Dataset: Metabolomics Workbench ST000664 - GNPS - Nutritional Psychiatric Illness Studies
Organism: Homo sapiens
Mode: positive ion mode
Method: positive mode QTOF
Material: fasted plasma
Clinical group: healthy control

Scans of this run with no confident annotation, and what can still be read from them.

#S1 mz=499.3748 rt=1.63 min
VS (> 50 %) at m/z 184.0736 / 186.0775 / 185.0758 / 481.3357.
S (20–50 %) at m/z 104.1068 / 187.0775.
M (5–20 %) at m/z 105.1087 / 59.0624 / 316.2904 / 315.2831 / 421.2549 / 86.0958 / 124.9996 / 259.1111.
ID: Fragments with one fitting formula: 104.1068 C5H14NO+, 86.0958 C5H12N+. Commonly read as 104.1068 (choline), though other structures fit. No formula scored well. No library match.

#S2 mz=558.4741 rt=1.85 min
VS (> 50 %) at m/z 281.2470 [C18H33O2+] / 317.2684 [C18H37O4+].
S (20–50 %) at m/z 523.4335 [C32H59O5+ loss of H2O + NH3] / 541.4463 [C32H61O6+ loss of NH3] / 299.2588 [C18H35O3+] / 505.4262 [C32H57O4+ loss of 2 H2O + NH3] / 263.2378 [C18H31O+].
M (5–20 %) at m/z 207.1742 [C14H23O+] / 245.2276 [C18H29+] / 225.1852 [C14H25O2+] / 189.1622 / 195.0343.
W (≤ 5 %) at m/z 487.4222 / 261.2068 [C14H29O4+].
ID: Tentative composition C32H64NO6+. (p = 0.89)

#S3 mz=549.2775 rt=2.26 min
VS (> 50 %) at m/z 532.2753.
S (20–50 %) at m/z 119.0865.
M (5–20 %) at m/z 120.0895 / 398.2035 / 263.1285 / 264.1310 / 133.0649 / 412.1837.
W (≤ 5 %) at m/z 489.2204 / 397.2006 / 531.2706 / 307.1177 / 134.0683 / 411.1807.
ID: Fragments with one fitting formula: 119.0865 C9H11+. Candidate ion formulas, none certain: C26H42N2NaO9+ (score 0.21, explains 100%); C28H41N2O9+ (score 0.18, explains 97%). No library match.
